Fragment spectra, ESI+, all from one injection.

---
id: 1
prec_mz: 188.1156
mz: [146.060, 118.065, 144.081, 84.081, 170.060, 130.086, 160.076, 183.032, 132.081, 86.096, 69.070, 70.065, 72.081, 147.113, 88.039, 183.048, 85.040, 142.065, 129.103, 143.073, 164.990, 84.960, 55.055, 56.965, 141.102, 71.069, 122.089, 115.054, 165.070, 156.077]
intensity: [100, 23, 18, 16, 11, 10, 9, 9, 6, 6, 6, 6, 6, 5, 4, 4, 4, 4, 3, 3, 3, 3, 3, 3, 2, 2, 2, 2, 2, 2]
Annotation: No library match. No formula scored well. Low-mass fragments fit 147.113 C6H15N2O2+, 130.086 C6H12NO2+, 86.096 C5H12N+, 84.081 C5H10N+, 72.081 C4H10N+, 70.065 C4H8N+, 69.070 C5H9+. Possible markers: 84.081 (lysine or pipecolate immonium). It comes off at 3.4 min.

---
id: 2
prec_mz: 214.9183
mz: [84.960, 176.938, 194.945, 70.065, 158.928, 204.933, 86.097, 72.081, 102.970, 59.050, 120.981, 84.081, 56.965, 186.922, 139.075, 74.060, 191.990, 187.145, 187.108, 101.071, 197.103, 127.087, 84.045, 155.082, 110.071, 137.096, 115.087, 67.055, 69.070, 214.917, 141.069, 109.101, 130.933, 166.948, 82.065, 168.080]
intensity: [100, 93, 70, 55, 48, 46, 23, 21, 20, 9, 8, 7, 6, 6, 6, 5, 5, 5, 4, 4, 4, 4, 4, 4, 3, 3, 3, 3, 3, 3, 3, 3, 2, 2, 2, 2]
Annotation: Likely inorganic or metal-containing ion. It comes off at 3.5 min.

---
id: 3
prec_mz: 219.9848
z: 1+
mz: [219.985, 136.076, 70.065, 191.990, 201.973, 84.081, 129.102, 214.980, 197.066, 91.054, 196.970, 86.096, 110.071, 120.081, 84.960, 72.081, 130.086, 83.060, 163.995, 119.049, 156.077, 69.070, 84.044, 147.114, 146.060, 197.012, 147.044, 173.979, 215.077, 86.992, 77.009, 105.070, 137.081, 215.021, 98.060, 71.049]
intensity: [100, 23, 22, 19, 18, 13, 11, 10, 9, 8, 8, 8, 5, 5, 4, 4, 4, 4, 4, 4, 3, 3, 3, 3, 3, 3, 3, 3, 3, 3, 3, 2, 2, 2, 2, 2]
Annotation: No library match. No formula scored well. Mass differences fit H2O to 201.973, CO to 191.990, CH2O2 to 173.979. It comes off at 3.5 min.

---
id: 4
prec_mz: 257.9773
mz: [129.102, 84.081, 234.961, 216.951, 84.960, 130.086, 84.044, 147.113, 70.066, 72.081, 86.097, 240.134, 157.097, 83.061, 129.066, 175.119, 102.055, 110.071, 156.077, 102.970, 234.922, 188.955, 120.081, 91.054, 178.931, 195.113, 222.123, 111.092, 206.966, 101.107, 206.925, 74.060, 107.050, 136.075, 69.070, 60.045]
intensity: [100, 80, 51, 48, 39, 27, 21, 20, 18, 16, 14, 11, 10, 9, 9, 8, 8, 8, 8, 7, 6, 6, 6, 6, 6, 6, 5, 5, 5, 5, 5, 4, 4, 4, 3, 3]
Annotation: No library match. No formula scored well. It comes off at 3.5 min.

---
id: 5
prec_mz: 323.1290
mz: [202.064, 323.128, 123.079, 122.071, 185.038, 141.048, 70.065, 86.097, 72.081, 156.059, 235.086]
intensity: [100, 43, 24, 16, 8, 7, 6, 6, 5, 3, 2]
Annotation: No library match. No formula scored well. Low-mass fragments fit 122.071 C6H8N3+, 86.097 C5H12N+, 70.065 C4H8N+. It comes off at 3.5 min.

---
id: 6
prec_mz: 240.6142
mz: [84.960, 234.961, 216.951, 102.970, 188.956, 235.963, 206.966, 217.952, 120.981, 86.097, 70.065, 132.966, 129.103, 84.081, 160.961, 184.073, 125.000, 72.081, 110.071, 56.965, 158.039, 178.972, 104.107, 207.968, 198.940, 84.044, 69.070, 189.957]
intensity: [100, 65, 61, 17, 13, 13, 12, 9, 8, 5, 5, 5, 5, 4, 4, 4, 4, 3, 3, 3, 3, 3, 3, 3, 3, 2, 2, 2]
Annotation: Likely inorganic or metal-containing ion. It comes off at 3.6 min.

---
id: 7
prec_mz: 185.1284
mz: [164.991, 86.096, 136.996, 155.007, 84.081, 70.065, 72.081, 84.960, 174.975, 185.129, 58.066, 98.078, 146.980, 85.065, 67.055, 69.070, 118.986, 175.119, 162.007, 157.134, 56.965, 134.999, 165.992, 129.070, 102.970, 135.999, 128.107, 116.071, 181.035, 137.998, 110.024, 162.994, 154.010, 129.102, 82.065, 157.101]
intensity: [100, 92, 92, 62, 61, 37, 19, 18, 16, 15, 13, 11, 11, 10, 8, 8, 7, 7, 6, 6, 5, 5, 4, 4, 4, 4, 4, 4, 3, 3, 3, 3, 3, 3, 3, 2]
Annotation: C9H17N2O2+; most likely C9H16N2O2 as [M+H]+. No structure assigned. Some main peaks are unassigned, so the spectrum may be mixed. It comes off at 3.6 min.

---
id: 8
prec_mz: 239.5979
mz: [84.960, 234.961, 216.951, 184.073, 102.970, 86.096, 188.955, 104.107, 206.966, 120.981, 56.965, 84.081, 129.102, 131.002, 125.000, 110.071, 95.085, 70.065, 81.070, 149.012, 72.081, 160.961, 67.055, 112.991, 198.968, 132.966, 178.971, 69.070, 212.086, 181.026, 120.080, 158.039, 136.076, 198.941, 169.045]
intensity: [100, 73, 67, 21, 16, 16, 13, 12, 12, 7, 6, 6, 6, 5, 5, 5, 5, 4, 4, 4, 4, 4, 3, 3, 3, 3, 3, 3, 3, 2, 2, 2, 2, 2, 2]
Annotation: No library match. No formula scored well. It comes off at 3.6 min.

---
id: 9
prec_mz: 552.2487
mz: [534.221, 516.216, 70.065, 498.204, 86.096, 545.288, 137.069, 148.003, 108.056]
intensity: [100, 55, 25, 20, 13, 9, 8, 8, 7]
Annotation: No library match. No formula scored well. Low-mass fragments fit 108.056 C5H6N3+, 86.096 C5H12N+, 70.065 C4H8N+. Possible markers: 70.065 (proline immonium). It comes off at 3.6 min.

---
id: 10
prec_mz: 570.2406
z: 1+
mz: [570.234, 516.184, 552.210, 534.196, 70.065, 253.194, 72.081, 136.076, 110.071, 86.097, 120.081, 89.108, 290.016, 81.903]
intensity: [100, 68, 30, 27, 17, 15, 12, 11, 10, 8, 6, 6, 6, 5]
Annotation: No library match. No formula scored well. Low-mass fragments fit 136.076 C8H10NO+, 120.081 C8H10N+, 110.071 C5H8N3+, 89.108 C4H13N2+, 86.097 C5H12N+, 72.081 C4H10N+, 70.065 C4H8N+. Possible markers: 136.076 (tyrosine immonium), 70.065 (proline immonium). It comes off at 3.6 min.

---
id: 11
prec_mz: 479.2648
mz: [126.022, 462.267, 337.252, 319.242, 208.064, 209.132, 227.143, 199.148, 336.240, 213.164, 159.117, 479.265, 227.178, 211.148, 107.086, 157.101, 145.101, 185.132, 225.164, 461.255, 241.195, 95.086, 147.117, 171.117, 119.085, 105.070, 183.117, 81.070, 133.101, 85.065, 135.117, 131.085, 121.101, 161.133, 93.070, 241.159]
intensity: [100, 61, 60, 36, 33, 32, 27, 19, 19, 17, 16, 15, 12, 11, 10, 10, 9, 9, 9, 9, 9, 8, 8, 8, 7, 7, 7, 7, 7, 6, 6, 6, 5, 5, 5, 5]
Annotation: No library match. No formula scored well. Low-mass fragments fit 171.117 C13H15+, 161.133 C12H17+, 159.117 C12H15+, 157.101 C12H13+, 147.117 C11H15+, 145.101 C11H13+, 135.117 C10H15+, 133.101 C10H13+, 131.085 C10H11+, 121.101 C9H13+, 119.085 C9H11+, 107.086 C8H11+, 105.070 C8H9+, 95.086 C7H11+, 93.070 C7H9+, 85.065 C5H9O+, 81.070 C6H9+. It comes off at 3.6 min.

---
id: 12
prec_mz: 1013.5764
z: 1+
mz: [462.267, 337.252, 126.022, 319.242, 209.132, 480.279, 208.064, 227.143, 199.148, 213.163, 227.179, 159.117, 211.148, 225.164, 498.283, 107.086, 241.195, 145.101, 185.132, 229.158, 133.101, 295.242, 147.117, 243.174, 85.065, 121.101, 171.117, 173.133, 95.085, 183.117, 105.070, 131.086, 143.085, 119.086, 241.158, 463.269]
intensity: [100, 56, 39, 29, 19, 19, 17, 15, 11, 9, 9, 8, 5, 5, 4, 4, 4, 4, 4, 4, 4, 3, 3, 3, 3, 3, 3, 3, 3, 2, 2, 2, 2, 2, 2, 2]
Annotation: Best ion formula, uncertain: C52H89N2O13S2+. Another ion of the same compound would help confirm this. It comes off at 3.7 min.
Assigned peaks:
107.086 = C8H11+
126.022 = C2H8NO3S+
145.101 = C11H13+
159.117 = C12H15+
199.148 = C15H19+
208.064 = C7H14NO4S+
211.148 = C16H19+
213.163 = C16H21+
225.164 = C17H21+
227.143 = C16H19O+
227.179 = C17H23+
241.195 = C18H25+
462.267 = C26H40NO4S+
480.279 = C26H42NO5S+

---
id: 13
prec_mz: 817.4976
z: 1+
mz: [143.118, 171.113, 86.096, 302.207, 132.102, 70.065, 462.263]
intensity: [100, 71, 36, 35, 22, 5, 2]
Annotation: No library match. No formula scored well. Low-mass fragments fit 171.113 C8H15N2O2+, 143.118 C7H15N2O+, 132.102 C6H14NO2+, 86.096 C5H12N+. Possible markers: 86.096 (leucine or isoleucine immonium). It comes off at 3.7 min.

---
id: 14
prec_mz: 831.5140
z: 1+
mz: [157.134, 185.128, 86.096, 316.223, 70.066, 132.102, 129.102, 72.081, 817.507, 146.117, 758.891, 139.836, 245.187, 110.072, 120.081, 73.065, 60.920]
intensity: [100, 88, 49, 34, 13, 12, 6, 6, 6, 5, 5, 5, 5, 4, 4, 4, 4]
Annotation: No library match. No formula scored well. Low-mass fragments fit 157.134 C8H17N2O+, 146.117 C7H16NO2+, 132.102 C6H14NO2+, 129.102 C6H13N2O+, 86.096 C5H12N+, 72.081 C4H10N+, 70.066 C4H8N+. Possible markers: 86.096 (leucine or isoleucine immonium). It comes off at 3.7 min.

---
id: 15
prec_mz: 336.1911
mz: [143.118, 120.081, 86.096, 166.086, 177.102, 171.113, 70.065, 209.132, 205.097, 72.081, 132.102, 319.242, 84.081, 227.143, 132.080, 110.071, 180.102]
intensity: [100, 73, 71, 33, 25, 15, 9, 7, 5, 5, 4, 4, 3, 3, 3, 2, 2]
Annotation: [M+H]+ of C17H25N3O4; a weak lead is Gly-Leu-Phe, CC(C)CC(NC(=O)CN)C(=O)NC(Cc1ccccc1)C(=O)O or something close to it. It comes off at 3.8 min.
Assigned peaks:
70.065 = C4H8N+
72.081 = C4H10N+
86.096 = C5H12N+
120.081 = C8H10N+
132.102 = C6H14NO2+
143.118 = C7H15N2O+
166.086 = C9H12NO2+
171.113 = C8H15N2O2+
177.102 = C10H13N2O+
205.097 = C11H13N2O2+
209.132 = C16H17+
Structure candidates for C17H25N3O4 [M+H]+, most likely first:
Gly-Leu-Phe, CC(C)CC(NC(=O)CN)C(=O)NC(Cc1ccccc1)C(=O)O: 0.15
Gly-Phe-Leu, CC(C)CC(NC(=O)C(Cc1ccccc1)NC(=O)CN)C(=O)O: 0.05
Gly-Phe-Ile, CCC(C)C(NC(=O)C(Cc1ccccc1)NC(=O)CN)C(=O)O: 0.05
Gly-Ile-Phe, CCC(C)C(NC(=O)CN)C(=O)NC(Cc1ccccc1)C(=O)O: 0.05
something else: 0.70

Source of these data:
Source given for the study: environmental samples
Instrument: Q Exactive
Method: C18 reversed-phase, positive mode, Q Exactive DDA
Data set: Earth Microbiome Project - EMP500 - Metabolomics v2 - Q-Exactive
